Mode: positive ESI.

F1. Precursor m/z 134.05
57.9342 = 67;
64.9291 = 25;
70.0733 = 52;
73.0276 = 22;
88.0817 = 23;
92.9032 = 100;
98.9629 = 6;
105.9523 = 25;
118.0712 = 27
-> Likely inorganic or metal-containing ion. RT = 12.4 min

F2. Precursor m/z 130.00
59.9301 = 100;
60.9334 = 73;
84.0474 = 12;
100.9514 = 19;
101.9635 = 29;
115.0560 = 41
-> Likely inorganic or metal-containing ion. RT = 12.5 min

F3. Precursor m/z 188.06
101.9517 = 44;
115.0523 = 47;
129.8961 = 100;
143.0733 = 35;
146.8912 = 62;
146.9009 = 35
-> Likely inorganic or metal-containing ion. A better scan would help confirm this. RT = 12.4 min

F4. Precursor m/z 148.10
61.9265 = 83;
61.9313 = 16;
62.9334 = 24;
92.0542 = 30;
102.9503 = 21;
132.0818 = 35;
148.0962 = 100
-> Likely inorganic or metal-containing ion. A better scan would help confirm this. RT = 12.4 min

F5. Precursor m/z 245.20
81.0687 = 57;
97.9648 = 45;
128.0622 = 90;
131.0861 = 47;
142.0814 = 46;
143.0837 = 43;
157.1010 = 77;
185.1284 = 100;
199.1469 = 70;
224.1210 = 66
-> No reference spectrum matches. Formula: undetermined. Small ions: 157.1010 C12H13+. RT = 12.4 min

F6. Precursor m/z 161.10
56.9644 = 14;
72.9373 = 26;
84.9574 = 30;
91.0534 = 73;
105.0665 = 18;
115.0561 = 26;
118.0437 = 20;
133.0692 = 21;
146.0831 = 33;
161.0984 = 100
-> Likely inorganic or metal-containing ion. A better scan would help confirm this. RT = 12.4 min

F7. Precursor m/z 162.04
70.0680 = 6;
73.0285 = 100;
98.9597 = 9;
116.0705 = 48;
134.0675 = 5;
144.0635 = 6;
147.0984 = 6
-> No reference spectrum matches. Formula: undetermined. Small ions: 73.0285 C3H5O2+. RT = 12.4 min

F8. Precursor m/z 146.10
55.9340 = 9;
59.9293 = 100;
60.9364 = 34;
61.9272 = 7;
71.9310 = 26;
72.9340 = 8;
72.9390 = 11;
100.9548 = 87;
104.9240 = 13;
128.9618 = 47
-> Likely inorganic or metal-containing ion. RT = 12.4 min

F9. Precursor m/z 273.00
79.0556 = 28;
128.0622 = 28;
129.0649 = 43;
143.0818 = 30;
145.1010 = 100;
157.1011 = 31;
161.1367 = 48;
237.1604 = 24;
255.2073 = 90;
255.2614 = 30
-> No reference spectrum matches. Formula: undetermined. RT = 12.4 min

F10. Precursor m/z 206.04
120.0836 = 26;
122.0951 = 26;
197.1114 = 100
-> Likely inorganic or metal-containing ion. A better scan would help confirm this. RT = 12.4 min

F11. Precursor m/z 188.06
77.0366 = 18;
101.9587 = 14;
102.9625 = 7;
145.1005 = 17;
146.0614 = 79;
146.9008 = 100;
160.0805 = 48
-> Likely inorganic or metal-containing ion. A better scan would help confirm this. RT = 12.4 min

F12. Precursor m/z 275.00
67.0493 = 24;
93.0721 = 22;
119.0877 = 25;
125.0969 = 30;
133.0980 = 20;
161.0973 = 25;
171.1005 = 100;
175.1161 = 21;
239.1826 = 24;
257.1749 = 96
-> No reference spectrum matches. Formula: undetermined. RT = 12.4 min

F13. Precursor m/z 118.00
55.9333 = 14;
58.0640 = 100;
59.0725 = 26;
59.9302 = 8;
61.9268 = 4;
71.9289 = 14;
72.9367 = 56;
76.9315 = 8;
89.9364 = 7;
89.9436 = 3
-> Likely inorganic or metal-containing ion. RT = 12.4 min

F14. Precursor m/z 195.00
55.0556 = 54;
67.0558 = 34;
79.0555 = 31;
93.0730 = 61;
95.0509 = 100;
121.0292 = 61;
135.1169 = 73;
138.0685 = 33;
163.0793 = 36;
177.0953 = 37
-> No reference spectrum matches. Formula: undetermined. RT = 12.5 min

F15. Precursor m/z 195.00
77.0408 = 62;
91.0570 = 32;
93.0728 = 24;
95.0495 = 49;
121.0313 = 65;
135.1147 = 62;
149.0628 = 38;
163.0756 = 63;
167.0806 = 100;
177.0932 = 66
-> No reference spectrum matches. Formula: undetermined. RT = 12.4 min

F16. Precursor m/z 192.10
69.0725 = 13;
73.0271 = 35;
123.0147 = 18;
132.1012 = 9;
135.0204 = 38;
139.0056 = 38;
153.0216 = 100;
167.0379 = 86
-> Likely inorganic or metal-containing ion. A better scan would help confirm this. RT = 12.4 min

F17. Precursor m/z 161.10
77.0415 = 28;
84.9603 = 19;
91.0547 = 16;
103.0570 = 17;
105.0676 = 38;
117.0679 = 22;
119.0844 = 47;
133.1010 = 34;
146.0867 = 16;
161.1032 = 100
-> Likely inorganic or metal-containing ion. A better scan would help confirm this. RT = 12.5 min

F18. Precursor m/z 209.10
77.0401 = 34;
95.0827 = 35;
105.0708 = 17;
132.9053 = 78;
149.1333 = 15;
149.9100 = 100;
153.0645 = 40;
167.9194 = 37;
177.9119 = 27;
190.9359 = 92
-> Likely inorganic or metal-containing ion. A better scan would help confirm this. RT = 12.5 min

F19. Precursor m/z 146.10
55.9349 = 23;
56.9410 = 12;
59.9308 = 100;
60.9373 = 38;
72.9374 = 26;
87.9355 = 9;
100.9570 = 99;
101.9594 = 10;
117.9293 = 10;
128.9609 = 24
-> Likely inorganic or metal-containing ion. RT = 12.5 min

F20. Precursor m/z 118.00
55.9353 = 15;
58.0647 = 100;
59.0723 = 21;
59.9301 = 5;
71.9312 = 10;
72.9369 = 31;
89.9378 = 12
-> Likely inorganic or metal-containing ion. RT = 12.5 min

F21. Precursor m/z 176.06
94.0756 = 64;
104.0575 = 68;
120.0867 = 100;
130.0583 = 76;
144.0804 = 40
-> Likely inorganic or metal-containing ion. A better scan would help confirm this. RT = 12.4 min

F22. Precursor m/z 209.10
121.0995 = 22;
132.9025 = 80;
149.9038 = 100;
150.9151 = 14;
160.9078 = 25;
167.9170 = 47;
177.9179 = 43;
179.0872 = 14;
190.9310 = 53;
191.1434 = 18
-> Likely inorganic or metal-containing ion. RT = 12.4 min

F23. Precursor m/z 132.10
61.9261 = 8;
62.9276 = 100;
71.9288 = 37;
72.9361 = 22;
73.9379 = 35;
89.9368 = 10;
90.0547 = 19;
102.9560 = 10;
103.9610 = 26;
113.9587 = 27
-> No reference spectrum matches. Formula: undetermined. Small ions: 90.0547 C3H8NO2+. RT = 12.5 min

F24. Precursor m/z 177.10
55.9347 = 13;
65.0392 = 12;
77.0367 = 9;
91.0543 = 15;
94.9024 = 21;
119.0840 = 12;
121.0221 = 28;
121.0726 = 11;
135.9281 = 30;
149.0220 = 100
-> Likely inorganic or metal-containing ion. A better scan would help confirm this. RT = 12.4 min

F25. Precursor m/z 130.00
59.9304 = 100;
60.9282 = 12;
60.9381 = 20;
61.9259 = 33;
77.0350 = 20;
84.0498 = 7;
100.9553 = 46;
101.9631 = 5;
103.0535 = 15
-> Likely inorganic or metal-containing ion. RT = 12.4 min

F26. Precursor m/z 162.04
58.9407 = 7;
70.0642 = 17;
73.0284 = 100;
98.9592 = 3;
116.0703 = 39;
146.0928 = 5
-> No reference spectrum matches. Formula: undetermined. Small ions: 73.0284 C3H5O2+. RT = 12.4 min

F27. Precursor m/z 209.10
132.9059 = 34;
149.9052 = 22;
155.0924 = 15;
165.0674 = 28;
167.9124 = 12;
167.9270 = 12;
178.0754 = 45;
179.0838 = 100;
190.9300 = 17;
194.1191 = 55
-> Likely inorganic or metal-containing ion. A better scan would help confirm this. RT = 12.4 min

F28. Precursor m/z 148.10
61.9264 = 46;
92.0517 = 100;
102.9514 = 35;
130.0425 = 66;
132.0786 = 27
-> Likely inorganic or metal-containing ion. A better scan would help confirm this. RT = 12.4 min

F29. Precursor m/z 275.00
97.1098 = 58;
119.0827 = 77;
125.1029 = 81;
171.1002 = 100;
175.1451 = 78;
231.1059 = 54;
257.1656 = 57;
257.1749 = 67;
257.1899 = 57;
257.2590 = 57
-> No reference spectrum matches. Formula: undetermined. RT = 12.4 min

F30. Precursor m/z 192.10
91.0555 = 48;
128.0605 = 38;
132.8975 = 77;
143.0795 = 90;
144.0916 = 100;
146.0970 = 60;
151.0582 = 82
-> Likely inorganic or metal-containing ion. A better scan would help confirm this. RT = 12.4 min

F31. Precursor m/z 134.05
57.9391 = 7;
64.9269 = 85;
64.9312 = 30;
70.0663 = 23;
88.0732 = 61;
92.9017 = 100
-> Likely inorganic or metal-containing ion. A better scan would help confirm this. RT = 12.4 min

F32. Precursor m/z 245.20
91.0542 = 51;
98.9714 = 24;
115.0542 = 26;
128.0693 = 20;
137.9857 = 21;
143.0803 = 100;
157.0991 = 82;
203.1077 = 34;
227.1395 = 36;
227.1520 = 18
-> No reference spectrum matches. Formula: undetermined. Small ions: 115.0542 C9H7+, 91.0542 C7H7+. RT = 12.4 min

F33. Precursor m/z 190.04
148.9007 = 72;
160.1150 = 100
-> Likely inorganic or metal-containing ion. A better scan would help confirm this. RT = 12.4 min

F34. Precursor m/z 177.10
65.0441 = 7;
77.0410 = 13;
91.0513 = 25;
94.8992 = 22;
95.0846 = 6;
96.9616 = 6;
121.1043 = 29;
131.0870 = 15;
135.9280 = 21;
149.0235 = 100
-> Likely inorganic or metal-containing ion. A better scan would help confirm this. RT = 12.5 min

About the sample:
Source: Mus musculus
Mass spectrometer: ABI Sciex 5600 TripleTOF
Run details: genotype: Ahr knockout (Ahr-/-); treatment: none (chow diet); material: serum; chromatography: Reversed phase; ACQUITY UPLC BEH C18 (100 x 2.1mm,1.7um)
Project: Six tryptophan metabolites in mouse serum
